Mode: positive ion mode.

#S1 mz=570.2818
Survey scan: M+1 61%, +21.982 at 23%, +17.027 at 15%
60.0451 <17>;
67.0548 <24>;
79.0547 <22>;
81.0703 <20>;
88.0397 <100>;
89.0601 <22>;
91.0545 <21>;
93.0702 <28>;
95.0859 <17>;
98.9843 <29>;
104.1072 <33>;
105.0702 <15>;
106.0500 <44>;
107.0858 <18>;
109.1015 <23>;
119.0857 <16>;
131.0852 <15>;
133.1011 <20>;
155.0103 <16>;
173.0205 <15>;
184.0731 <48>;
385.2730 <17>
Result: A weak lead: LPS 22:6, C28H44NO9P, [M+H]+. Observed at 13.0 min. CE 30.
Peak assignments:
- 60.0451 = C2H6NO+
- 67.0548 = C5H7+
- 79.0547 = C6H7+
- 81.0703 = C6H9+
- 88.0397 = C3H6NO2+
- 89.0601 = C4H9O2+
- 91.0545 = C7H7+
- 93.0702 = C7H9+
- 95.0859 = C7H11+
- 98.9843 = H4O4P+
- 104.1072 = C5H14NO+
- 105.0702 = C8H9+
- 106.0500 = C3H8NO3+
- 107.0858 = C8H11+
- 109.1015 = C8H13+
- 119.0857 = C9H11+
- 131.0852 = C10H11+
- 133.1011 = C10H13+
- 155.0103 = C3H8O5P+
- 173.0205 = C3H10O6P+
- 184.0731 = C5H15NO4P+

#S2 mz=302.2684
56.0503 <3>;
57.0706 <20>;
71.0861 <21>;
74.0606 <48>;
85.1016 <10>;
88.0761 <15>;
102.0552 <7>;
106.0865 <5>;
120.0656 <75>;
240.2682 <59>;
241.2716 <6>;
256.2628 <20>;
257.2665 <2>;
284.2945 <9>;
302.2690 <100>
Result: Tentatively CCCCCCCCCCCCCNC(C(=O)O)C(C)O or a related isomer (C17H35NO3, [M+H]+). Likely class: Carboxylic acids and derivatives. The spectrum may be mixed. Observed at 13.0 min. CE 30.
Candidates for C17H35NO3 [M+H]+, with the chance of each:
- 0.52 CCCCCCCCCCCCCNC(C(=O)O)C(C)O
- 0.48 none of these
Peak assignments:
- 56.0503 = C3H6N+
- 57.0706 = C4H9+
- 71.0861 = C5H11+
- 74.0606 = C3H8NO+
- 85.1016 = C6H13+
- 88.0761 = C4H10NO+
- 102.0552 = C4H8NO2+
- 106.0865 = C4H12NO2+
- 120.0656 = C4H10NO3+
- 240.2682 = C16H34N+
- 302.2690 = C17H36NO3+ precursor

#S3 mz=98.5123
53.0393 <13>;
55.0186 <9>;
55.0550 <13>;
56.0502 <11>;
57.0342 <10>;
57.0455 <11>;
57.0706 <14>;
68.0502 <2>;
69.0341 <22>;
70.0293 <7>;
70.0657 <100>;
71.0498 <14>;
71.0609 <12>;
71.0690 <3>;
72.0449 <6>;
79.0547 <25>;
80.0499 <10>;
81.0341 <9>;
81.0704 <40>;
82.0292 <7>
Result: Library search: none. No formula scored well. Observed at 13.0 min. CE 30.

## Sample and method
Organism: Mus musculus
Mass spectrometer: Thermo Q Exactive Orbitrap
Method: positive mode
Treatment: sham surgery
Material: kidney
Strain: C57BL/6
Time: day 21 after surgery
This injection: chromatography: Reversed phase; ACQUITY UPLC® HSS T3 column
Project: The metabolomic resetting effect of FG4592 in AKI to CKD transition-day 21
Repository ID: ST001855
